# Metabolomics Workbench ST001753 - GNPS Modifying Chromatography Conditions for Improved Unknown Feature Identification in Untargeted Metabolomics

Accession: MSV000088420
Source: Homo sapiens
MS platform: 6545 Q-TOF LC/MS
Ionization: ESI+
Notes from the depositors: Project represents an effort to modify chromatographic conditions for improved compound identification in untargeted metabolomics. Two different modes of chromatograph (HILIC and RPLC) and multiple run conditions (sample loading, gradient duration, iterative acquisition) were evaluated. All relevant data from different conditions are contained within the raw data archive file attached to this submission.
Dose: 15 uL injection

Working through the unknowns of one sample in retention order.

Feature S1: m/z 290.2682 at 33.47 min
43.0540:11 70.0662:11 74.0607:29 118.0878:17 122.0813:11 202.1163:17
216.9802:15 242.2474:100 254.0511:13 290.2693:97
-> C16H36NO3+; most likely C16H35NO3 as [M+H]+. No structure assigned.
Ranked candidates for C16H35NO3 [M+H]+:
- N,N-bis(2-hydroxyethyl)dodecan-1-amine oxide, CCCCCCCCCCCC[N+]([O-])(CCO)CCO: 37%
- something else: 63%
Assigned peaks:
- 43.0540 C3H7+
- 70.0662 C4H8N+
- 74.0607 C3H8NO+
- 122.0813 C4H12NO3+
- 242.2474 C15H32NO+ (CH4O2 lost)
- 290.2693 C16H36NO3+ (precursor)

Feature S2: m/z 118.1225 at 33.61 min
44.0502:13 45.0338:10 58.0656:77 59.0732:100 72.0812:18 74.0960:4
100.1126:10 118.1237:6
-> Likely N,N-Diethylethanolamine, CCN(CC)CCO (C6H15NO, [M+H]+).
Ranked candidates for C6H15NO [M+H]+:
- N,N-Diethylethanolamine, CCN(CC)CCO: 80%
- something else: 20%
Assigned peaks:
- 44.0502 C2H6N+ (C4H10O lost)
- 45.0338 C2H5O+ (C4H11N lost)
- 58.0656 C3H8N+ (C3H8O lost)
- 72.0812 C4H10N+ (C2H6O lost)
- 74.0960 C4H12N+ (C2H4O lost)
- 100.1126 C6H14N+ (H2O lost)
- 118.1237 C6H16NO+ (precursor)

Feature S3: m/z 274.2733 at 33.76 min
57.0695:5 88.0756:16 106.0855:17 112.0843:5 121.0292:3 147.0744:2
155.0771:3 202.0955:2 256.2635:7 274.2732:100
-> Tentatively Lauryldiethanolamine, CCCCCCCCCCCCN(CCO)CCO or a related isomer (C16H35NO2, [M+H]+).
Ranked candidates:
- Lauryldiethanolamine, CCCCCCCCCCCCN(CCO)CCO as [M+H]+: 39%
- Palmitic acid, CCCCCCCCCCCCCCCC(=O)O as [M+NH4]+: 6%
- something else: 55%
Assigned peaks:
- 57.0695 C4H9+
- 88.0756 C4H10NO+
- 106.0855 C4H12NO2+
- 256.2635 C16H34NO+ (H2O lost)
- 274.2732 C16H36NO2+ (precursor)

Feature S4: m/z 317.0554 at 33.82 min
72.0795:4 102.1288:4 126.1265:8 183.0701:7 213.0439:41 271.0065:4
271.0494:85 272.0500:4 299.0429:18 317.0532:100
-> Losses from the precursor: CH2O2 to 271.0494. Ranked ion formulas (unconfirmed): C10H13N4O6S+ 0.16.

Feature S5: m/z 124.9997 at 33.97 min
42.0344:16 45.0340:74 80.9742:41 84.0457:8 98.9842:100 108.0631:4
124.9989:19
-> C2H6O4P+; most likely C2H5O4P as [M+H]+. No structure assigned.
Ranked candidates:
- O=P1(O)OCCO1 as [M+H]+: 39%
- 2-Hydroxyethyl phosphate, O=P(O)(O)OCCO as [M+H-H2O]+: 8%
- something else: 53%
Assigned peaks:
- 45.0340 C2H5O+ (HPO3 lost)
- 80.9742 H2O3P+ (C2H4O lost)
- 98.9842 H4O4P+ (C2H2 lost)
- 124.9989 C2H6O4P+ (precursor)

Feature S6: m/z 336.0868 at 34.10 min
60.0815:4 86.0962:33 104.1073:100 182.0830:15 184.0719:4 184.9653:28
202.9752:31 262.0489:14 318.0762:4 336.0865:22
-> Fragments with one fitting formula: 104.1073 C5H14NO+, 86.0962 C5H12N+.

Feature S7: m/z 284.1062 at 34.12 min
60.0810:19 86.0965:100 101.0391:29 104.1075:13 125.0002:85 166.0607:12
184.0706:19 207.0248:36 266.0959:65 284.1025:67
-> Losses from the precursor: H2O to 266.0959. Fragments with one fitting formula: 104.1075 C5H14NO+, 101.0391 C8H5+, 86.0965 C5H12N+, 60.0810 C3H10N+.

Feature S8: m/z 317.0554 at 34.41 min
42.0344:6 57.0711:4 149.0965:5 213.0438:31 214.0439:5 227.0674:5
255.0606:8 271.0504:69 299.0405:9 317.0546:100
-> Losses from the precursor: CH2O2 to 271.0504. Fragments with one fitting formula: 42.0344 C2H4N+. Ranked ion formulas (unconfirmed): C10H13N4O6S+ 0.16.

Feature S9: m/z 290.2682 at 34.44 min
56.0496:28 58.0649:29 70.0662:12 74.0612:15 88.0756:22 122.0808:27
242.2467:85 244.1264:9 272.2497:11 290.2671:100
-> C16H36NO3+; most likely C16H35NO3 as [M+H]+. No structure assigned. Likely class: Organonitrogen compounds.
Ranked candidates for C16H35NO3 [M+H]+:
- N,N-bis(2-hydroxyethyl)dodecan-1-amine oxide, CCCCCCCCCCCC[N+]([O-])(CCO)CCO: 38%
- something else: 62%
Assigned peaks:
- 56.0496 C3H6N+
- 58.0649 C3H8N+
- 88.0756 C4H10NO+
- 122.0808 C4H12NO3+
- 242.2467 C15H32NO+ (CH4O2 lost)
- 290.2671 C16H36NO3+ (precursor)

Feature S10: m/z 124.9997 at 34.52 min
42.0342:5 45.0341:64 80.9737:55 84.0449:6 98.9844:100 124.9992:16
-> C2H6O4P+; most likely C2H5O4P as [M+H]+. No structure assigned.
Ranked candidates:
- O=P1(O)OCCO1 as [M+H]+: 39%
- 2-Hydroxyethyl phosphate, O=P(O)(O)OCCO as [M+H-H2O]+: 8%
- something else: 53%
Assigned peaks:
- 45.0341 C2H5O+ (HPO3 lost)
- 80.9737 H2O3P+ (C2H4O lost)
- 98.9844 H4O4P+ (C2H2 lost)
- 124.9992 C2H6O4P+ (precursor)

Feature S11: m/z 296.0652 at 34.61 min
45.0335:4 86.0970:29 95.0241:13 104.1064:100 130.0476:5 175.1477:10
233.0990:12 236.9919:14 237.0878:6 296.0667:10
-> Likely Glycero-3-phosphocholine, C[N+](C)(C)CCOP(=O)([O-])OCC(O)CO (C8H20NO6P, [M+K]+). Likely class: Glycerophospholipids.
Ranked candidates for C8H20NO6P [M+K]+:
- Glycero-3-phosphocholine, C[N+](C)(C)CCOP(=O)([O-])OCC(O)CO: 83%
- something else: 17%
Assigned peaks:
- 45.0335 C2H5O+
- 86.0970 C5H12N+
- 104.1064 C5H14NO+ choline
- 236.9919 C5H11KO6P+ (*CCOP(=O)([O-])OCC(O)CO)
- 296.0667 C8H20KNO6P+ (precursor)

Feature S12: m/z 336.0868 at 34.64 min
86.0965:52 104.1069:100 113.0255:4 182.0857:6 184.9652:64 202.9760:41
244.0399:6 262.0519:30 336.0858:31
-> Fragments with one fitting formula: 104.1069 C5H14NO+, 86.0965 C5H12N+.

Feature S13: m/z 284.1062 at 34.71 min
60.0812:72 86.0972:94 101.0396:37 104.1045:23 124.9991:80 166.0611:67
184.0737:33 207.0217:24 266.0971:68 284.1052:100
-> Losses from the precursor: H2O to 266.0971. Ranked ion formulas (unconfirmed): C12H18N3O3S+ 0.85. If right, neutral C12H17N3O3S, [M+H]+. Under C12H18N3O3S+: assigned ions: 266.0971 C12H16N3O2S+, 207.0217 C9H7N2O2S+, 184.0737 C4H14N3O3S+, 166.0611 C7H8N3O2+, 124.9991 C4HN2O3+, 101.0396 C8H5+, 86.0972 C5H12N+, 60.0812 C3H10N+.

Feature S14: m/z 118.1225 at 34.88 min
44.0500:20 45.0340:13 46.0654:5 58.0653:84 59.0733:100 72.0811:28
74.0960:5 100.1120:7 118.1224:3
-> Likely N,N-Diethylethanolamine, CCN(CC)CCO (C6H15NO, [M+H]+).
Ranked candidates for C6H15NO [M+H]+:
- N,N-Diethylethanolamine, CCN(CC)CCO: 80%
- something else: 20%
Assigned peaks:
- 44.0500 C2H6N+ (C4H10O lost)
- 45.0340 C2H5O+ (C4H11N lost)
- 46.0654 C2H8N+ (C4H8O lost)
- 58.0653 C3H8N+ (C3H8O lost)
- 72.0811 C4H10N+ (C2H6O lost)
- 74.0960 C4H12N+ (C2H4O lost)
- 100.1120 C6H14N+ (H2O lost)
- 118.1224 C6H16NO+ (precursor)

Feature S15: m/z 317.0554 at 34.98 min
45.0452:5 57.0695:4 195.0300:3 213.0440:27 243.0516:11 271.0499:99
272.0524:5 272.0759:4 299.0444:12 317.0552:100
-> Losses from the precursor: H2O to 299.0444, CH2O2 to 271.0499.

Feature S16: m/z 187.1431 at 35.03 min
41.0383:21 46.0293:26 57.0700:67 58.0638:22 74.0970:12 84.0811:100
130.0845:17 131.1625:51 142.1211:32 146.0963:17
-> Tentative composition C9H19N2O2+. This spectrum alone may not be enough to confirm it.
Assigned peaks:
- 41.0383 C3H5+
- 46.0293 CH4NO+
- 57.0700 C4H9+
- 74.0970 C4H12N+
- 84.0811 C5H10N+

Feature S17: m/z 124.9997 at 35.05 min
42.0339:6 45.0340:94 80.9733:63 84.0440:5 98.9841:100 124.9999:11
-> C2H6O4P+; most likely C2H5O4P as [M+H]+. No structure assigned.
Ranked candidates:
- O=P1(O)OCCO1 as [M+H]+: 39%
- 2-Hydroxyethyl phosphate, O=P(O)(O)OCCO as [M+H-H2O]+: 8%
- something else: 53%
Assigned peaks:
- 45.0340 C2H5O+ (HPO3 lost)
- 80.9733 H2O3P+ (C2H4O lost)
- 98.9841 H4O4P+ (C2H2 lost)
- 124.9999 C2H6O4P+ (precursor)

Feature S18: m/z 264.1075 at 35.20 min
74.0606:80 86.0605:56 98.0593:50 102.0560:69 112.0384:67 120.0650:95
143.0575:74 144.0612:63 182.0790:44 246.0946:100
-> Ion formula C10H18NO7+; adduct and structure open.
Ranked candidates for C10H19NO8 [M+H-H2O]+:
- CC(O)C(NCC1(O)OCC(O)C(O)C1O)C(=O)O: 6%
- CC(O)C(NC1(CO)OC(CO)C(O)C1O)C(=O)O: 5%
- something else: 89%
Assigned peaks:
- 74.0606 C3H8NO+
- 86.0605 C4H8NO+
- 98.0593 C5H8NO+
- 102.0560 C4H8NO2+
- 112.0384 C5H6NO2+
- 120.0650 C4H10NO3+

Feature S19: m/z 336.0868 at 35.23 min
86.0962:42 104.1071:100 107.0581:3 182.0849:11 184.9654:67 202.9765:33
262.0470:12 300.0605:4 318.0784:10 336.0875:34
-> Fragments with one fitting formula: 104.1071 C5H14NO+, 86.0962 C5H12N+.

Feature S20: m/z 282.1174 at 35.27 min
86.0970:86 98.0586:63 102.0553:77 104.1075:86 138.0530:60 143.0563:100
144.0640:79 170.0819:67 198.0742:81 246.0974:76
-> Losses from the precursor: 2 H2O to 246.0974, C6H12O6 to 102.0553. Fragments with one fitting formula: 104.1075 C5H14NO+, 102.0553 C4H8NO2+, 86.0970 C5H12N+.

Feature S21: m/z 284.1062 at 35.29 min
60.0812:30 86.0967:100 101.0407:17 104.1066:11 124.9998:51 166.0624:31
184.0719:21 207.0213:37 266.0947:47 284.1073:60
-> Losses from the precursor: H2O to 266.0947. Fragments with one fitting formula: 104.1066 C5H14NO+, 86.0967 C5H12N+, 60.0812 C3H10N+.

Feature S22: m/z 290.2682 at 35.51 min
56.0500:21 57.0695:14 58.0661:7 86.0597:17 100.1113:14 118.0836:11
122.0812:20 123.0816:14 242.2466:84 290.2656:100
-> Ranked ion formulas (unconfirmed): C16H36NO3+ 0.51. Under C16H36NO3+: main product ions: 242.2466 C15H32NO+, 122.0812 C4H12NO3+, 100.1113 C6H14N+, 86.0597 C4H8NO+, 58.0661 C3H8N+, 57.0695 C4H9+, 56.0500 C3H6N+.

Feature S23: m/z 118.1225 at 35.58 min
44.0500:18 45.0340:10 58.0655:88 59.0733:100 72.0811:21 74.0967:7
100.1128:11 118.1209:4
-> Likely N,N-Diethylethanolamine, CCN(CC)CCO (C6H15NO, [M+H]+).
Ranked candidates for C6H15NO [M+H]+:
- N,N-Diethylethanolamine, CCN(CC)CCO: 80%
- something else: 20%
Assigned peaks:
- 44.0500 C2H6N+ (C4H10O lost)
- 45.0340 C2H5O+ (C4H11N lost)
- 58.0655 C3H8N+ (C3H8O lost)
- 72.0811 C4H10N+ (C2H6O lost)
- 74.0967 C4H12N+ (C2H4O lost)
- 100.1128 C6H14N+ (H2O lost)

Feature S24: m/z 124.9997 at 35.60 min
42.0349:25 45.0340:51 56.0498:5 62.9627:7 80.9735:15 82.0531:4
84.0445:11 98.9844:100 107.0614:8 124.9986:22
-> C2H6O4P+; most likely C2H5O4P as [M+H]+. No structure assigned.
Ranked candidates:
- O=P1(O)OCCO1 as [M+H]+: 39%
- 2-Hydroxyethyl phosphate, O=P(O)(O)OCCO as [M+H-H2O]+: 8%
- something else: 53%
Assigned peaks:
- 45.0340 C2H5O+ (HPO3 lost)
- 80.9735 H2O3P+ (C2H4O lost)
- 98.9844 H4O4P+ (C2H2 lost)
- 124.9986 C2H6O4P+ (precursor)

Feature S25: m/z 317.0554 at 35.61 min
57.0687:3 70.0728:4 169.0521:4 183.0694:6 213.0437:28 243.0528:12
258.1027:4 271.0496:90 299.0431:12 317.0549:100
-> Losses from the precursor: CH2O2 to 271.0496. Ranked ion formulas (unconfirmed): C10H13N4O6S+ 0.17.

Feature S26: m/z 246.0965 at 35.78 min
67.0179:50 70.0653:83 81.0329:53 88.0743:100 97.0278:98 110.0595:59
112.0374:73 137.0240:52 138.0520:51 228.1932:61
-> Tentative composition C10H16NO6+.
Ranked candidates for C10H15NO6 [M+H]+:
- O=C1CC(C2OCOC(CO)C2O)CC(=O)N1: 5%
- O=C1OCCN2CCOC(=O)C(OCC2)C1O: 5%
- something else: 90%
Assigned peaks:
- 67.0179 C4H3O+
- 70.0653 C4H8N+
- 81.0329 C5H5O+
- 97.0278 C5H5O2+
- 110.0595 C6H8NO+
- 137.0240 C7H5O3+

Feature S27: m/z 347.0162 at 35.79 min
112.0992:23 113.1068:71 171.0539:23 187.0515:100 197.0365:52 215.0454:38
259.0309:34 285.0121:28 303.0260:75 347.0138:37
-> Losses from the precursor: CO2 to 303.0260. Fragments with one fitting formula: 113.1068 C6H13N2+.

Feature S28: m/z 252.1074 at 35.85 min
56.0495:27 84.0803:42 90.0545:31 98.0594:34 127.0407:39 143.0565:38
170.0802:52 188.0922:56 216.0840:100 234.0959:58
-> C9H18NO7+; most likely C9H17NO7 as [M+H]+. No structure assigned.
Ranked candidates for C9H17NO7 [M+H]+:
- N-(1-Deoxy-1-fructosyl)alanine, CC(NCC1(O)OC(CO)C(O)C1O)C(=O)O: 17%
- N-(1-deoxy-fructopyranos-1-yl)-alanine betaine, CC(NCC1(O)OCC(O)C(O)C1O)C(=O)O: 11%
- CC(NCC(=O)C(O)C(O)C(O)CO)C(=O)O: 6%
- CC(NC(C=O)C(O)C(O)C(O)CO)C(=O)O: 4%
- CC(NC1(CO)OCC(O)C(O)C1O)C(=O)O: 4%
- something else: 58%
Assigned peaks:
- 56.0495 C3H6N+
- 84.0803 C5H10N+
- 90.0545 C3H8NO2+
- 98.0594 C5H8NO+
- 127.0407 C9H5N+•
- 170.0802 C8H12NO3+ (CH6O4 lost)
- 188.0922 C8H14NO4+ (CH2O2 + H2O lost)
- 234.0959 C9H16NO6+ (H2O lost)

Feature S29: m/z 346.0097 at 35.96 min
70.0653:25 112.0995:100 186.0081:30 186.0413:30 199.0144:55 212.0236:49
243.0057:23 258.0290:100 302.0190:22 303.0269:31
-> Losses from the precursor: CO2 to 302.0190. Fragments with one fitting formula: 70.0653 C4H8N+.

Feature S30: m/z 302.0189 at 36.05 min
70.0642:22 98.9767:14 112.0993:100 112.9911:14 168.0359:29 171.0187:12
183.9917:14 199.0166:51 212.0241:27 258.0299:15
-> Losses from the precursor: CO2 to 258.0299. Fragments with one fitting formula: 70.0642 C4H8N+.

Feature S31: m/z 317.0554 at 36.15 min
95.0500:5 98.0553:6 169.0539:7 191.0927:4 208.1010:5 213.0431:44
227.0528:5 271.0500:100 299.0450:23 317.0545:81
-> Losses from the precursor: H2O to 299.0450, CH2O2 to 271.0500. Ranked ion formulas (unconfirmed): C10H13N4O6S+ 0.20; C13H14N2NaO4S+ 0.13.

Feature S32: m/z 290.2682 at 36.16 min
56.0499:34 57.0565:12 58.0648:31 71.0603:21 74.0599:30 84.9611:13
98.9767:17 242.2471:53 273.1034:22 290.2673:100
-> C16H36NO3+; most likely C16H35NO3 as [M+H]+. No structure assigned.
Ranked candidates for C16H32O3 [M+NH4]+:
- 16-hydroxypalmitic acid, O=C(O)CCCCCCCCCCCCCCCO: 15%
- something else: 85%
Assigned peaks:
- 56.0499 C3H6N+
- 58.0648 C3H8N+
- 74.0599 C3H8NO+
- 242.2471 C15H32NO+ (CH4O2 lost)
- 290.2673 C16H36NO3+ (precursor)

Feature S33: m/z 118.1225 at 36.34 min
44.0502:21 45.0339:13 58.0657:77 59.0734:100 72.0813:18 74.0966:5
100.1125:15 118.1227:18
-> Likely N,N-Diethylethanolamine, CCN(CC)CCO (C6H15NO, [M+H]+).
Ranked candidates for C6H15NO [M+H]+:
- N,N-Diethylethanolamine, CCN(CC)CCO: 80%
- something else: 20%
Assigned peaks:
- 44.0502 C2H6N+ (C4H10O lost)
- 45.0339 C2H5O+ (C4H11N lost)
- 58.0657 C3H8N+ (C3H8O lost)
- 72.0813 C4H10N+ (C2H6O lost)
- 74.0966 C4H12N+ (C2H4O lost)
- 100.1125 C6H14N+ (H2O lost)
- 118.1227 C6H16NO+ (precursor)

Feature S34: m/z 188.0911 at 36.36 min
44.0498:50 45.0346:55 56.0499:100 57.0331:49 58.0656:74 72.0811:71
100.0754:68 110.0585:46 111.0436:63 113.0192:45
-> C8H14NO4+; most likely C8H13NO4 as [M+H]+. No structure assigned.
Assigned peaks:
- 44.0498 C2H6N+
- 56.0499 C3H6N+
- 57.0331 C3H5O+
- 58.0656 C3H8N+
- 72.0811 C4H10N+
- 100.0754 C5H10NO+ (C3H4O3 lost)
- 111.0436 C6H7O2+ (C2H7NO2 lost)
